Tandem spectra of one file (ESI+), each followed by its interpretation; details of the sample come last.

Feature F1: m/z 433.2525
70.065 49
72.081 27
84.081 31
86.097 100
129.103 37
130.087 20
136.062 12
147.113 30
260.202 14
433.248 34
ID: Fragments with one fitting formula: 86.097 C5H12N+, 84.081 C5H10N+, 72.081 C4H10N+, 70.065 C4H8N+. Often a marker: 86.097 (leucine or isoleucine immonium), 84.081 (lysine or pipecolate immonium), 70.065 (proline immonium); isomers are possible. Tentative formulas, best first: C24H37N2O3S+ (90% of fragment height). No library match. It comes off at 2.0 min.

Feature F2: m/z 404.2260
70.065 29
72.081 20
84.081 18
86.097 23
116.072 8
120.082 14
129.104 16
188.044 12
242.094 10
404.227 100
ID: Fragments with one fitting formula: 86.097 C5H12N+, 84.081 C5H10N+, 72.081 C4H10N+, 70.065 C4H8N+. Often a marker: 86.097 (leucine or isoleucine immonium), 84.081 (lysine or pipecolate immonium), 70.065 (proline immonium); isomers are possible. No formula scored well. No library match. It comes off at 2.0 min.

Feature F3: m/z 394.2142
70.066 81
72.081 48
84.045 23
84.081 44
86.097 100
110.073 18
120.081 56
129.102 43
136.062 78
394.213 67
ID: Fragments with one fitting formula: 120.081 C8H10N+, 86.097 C5H12N+, 84.081 C5H10N+, 84.045 C4H6NO+, 72.081 C4H10N+, 70.066 C4H8N+. Often a marker: 120.081 (phenylalanine immonium), 86.097 (leucine or isoleucine immonium), 84.081 (lysine or pipecolate immonium); isomers are possible. No formula scored well. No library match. It comes off at 2.0 min.

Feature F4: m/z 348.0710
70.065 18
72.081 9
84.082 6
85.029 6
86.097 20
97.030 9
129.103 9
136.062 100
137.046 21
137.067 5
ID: Likely adenosine 5'-monophosphate, Nc1ncnc2c1ncn2C1OC(COP(=O)(O)O)C(O)C1O (C10H14N5O7P, [M+H]+). It comes off at 2.1 min.
Assigned peaks: m/z 137.046 C5H5N4O+ | m/z 136.062 C5H6N5+ protonated adenine | m/z 129.103 C6H13N2O+ | m/z 97.030 C5H5O2+ | m/z 86.097 C5H12N+ | m/z 85.029 C4H5O2+ | m/z 84.082 C5H10N+ | m/z 72.081 C4H10N+ | m/z 70.065 C4H8N+
Possible structures for C10H14N5O7P [M+H]+ (probability): adenosine 5'-monophosphate, Nc1ncnc2c1ncn2C1OC(COP(=O)(O)O)C(O)C1O (0.77) | 2'-Adenylic acid, Nc1ncnc2c1ncn2C1OC(CO)C(O)C1OP(=O)(O)O (0.03) | not listed (0.20)

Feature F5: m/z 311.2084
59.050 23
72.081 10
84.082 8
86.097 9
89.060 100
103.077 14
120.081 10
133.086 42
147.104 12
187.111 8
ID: Fragments with one fitting formula: 120.081 C8H10N+, 103.077 C5H11O2+, 89.060 C4H9O2+, 86.097 C5H12N+, 84.082 C5H10N+, 72.081 C4H10N+, 59.050 C3H7O+. Often a marker: 89.060 (polyethylene glycol unit); isomers are possible. Tentative formulas, best first: C15H27N4O3+ (94% of fragment height). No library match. It comes off at 2.2 min.

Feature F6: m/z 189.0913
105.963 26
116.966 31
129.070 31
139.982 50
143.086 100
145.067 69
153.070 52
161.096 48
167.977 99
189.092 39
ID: Tentative composition C12H13O2+. It comes off at 2.3 min.

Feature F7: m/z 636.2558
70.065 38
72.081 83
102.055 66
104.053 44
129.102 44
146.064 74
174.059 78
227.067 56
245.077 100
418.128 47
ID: Fragments with one fitting formula: 102.055 C4H8NO2+, 72.081 C4H10N+, 70.065 C4H8N+. Often a marker: 70.065 (proline immonium); isomers are possible. No formula scored well. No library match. It comes off at 2.3 min.

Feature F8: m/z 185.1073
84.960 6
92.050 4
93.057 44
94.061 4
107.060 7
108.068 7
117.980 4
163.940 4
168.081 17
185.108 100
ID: Tentative composition C12H13N2+. This spectrum alone may not be enough to confirm it. It comes off at 2.3 min.
Assigned peaks: m/z 185.108 C12H13N2+ precursor | m/z 168.081 C12H10N+ | m/z 108.068 C6H8N2+• | m/z 107.060 C6H7N2+ | m/z 93.057 C6H7N+• | m/z 92.050 C6H6N+

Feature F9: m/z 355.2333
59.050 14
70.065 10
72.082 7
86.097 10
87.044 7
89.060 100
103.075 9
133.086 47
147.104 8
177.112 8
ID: Tentatively COCCOCCOCCOCCOCCOCCOCCCO or a related isomer (C16H34O8, [M+H]+). It comes off at 2.4 min.
Assigned peaks: m/z 177.112 C8H17O4+ | m/z 133.086 C6H13O3+ | m/z 103.075 C5H11O2+ | m/z 89.060 C4H9O2+ | m/z 87.044 C4H7O2+ | m/z 59.050 C3H7O+
Possible structures for C16H34O8 [M+H]+ (probability): COCCOCCOCCOCCOCCOCCOCCOC (0.23) | COCCOCCOCCOCCOCCOCCOCCCO (0.05) | not listed (0.72)

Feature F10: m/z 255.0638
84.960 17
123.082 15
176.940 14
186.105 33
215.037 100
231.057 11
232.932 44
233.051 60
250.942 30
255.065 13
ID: No formula scored well. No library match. It comes off at 2.4 min.

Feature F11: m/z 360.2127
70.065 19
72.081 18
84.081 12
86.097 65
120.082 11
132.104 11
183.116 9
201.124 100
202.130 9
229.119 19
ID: Tentatively Leu-Asp-Ile, CCC(C)C(NC(=O)C(CC(=O)O)NC(=O)C(N)CC(C)C)C(=O)O or a related isomer (C16H29N3O6, [M+H]+). It comes off at 2.4 min.
Assigned peaks: m/z 229.119 C10H17N2O4+ | m/z 201.124 C9H17N2O3+ | m/z 183.116 C14H15+ | m/z 86.097 C5H12N+ | m/z 84.081 C5H10N+ | m/z 72.081 C4H10N+ | m/z 70.065 C4H8N+
Possible structures for C16H29N3O6 [M+H]+ (probability): Ile-Asp-Ile, CCC(C)C(N)C(=O)NC(CC(=O)O)C(=O)NC(C(=O)O)C(C)CC (0.11) | Leu-Asp-Leu, CC(C)CC(N)C(=O)NC(CC(=O)O)C(=O)NC(CC(C)C)C(=O)O (0.08) | Leu-Asp-Ile, CCC(C)C(NC(=O)C(CC(=O)O)NC(=O)C(N)CC(C)C)C(=O)O (0.07) | Ile-Asp-Leu, CCC(C)C(N)C(=O)NC(CC(=O)O)C(=O)NC(CC(C)C)C(=O)O (0.06) | not listed (0.68)

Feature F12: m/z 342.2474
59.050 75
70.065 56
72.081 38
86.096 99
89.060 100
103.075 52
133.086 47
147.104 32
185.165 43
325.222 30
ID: Losses from the precursor: NH3 to 325.222. Fragments with one fitting formula: 89.060 C4H9O2+, 86.096 C5H12N+, 72.081 C4H10N+, 70.065 C4H8N+, 59.050 C3H7O+. Often a marker: 89.060 (polyethylene glycol unit), 86.096 (leucine or isoleucine immonium), 70.065 (proline immonium); isomers are possible. No formula scored well. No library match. It comes off at 2.5 min.

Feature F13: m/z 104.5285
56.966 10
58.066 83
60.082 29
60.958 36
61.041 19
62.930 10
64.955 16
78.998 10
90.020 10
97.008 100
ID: No formula scored well. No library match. It comes off at 2.5 min.

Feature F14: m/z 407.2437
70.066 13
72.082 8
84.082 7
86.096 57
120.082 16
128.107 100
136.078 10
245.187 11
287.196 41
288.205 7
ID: Fragments with one fitting formula: 86.096 C5H12N+, 84.082 C5H10N+, 72.082 C4H10N+, 70.066 C4H8N+. Often a marker: 86.096 (leucine or isoleucine immonium); isomers are possible. No formula scored well. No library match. It comes off at 2.6 min.

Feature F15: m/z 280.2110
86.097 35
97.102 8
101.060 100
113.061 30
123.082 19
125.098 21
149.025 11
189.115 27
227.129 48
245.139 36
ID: Ion formula C13H30NO5+; adduct and structure open. This scan alone may not settle the call. It comes off at 2.7 min.

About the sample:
Source: Mus musculus
Mass spectrometer: Q-Exactive
Study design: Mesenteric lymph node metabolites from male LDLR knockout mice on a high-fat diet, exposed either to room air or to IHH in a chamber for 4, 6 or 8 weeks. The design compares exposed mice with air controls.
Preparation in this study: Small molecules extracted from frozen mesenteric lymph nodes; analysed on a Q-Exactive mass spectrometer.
Sample metadata: material: mesenteric lymph node; medium: high-fat diet; genotype: LDLR knockout
Study: Mouse Mesenteric Lymph Node Metabolites
MassIVE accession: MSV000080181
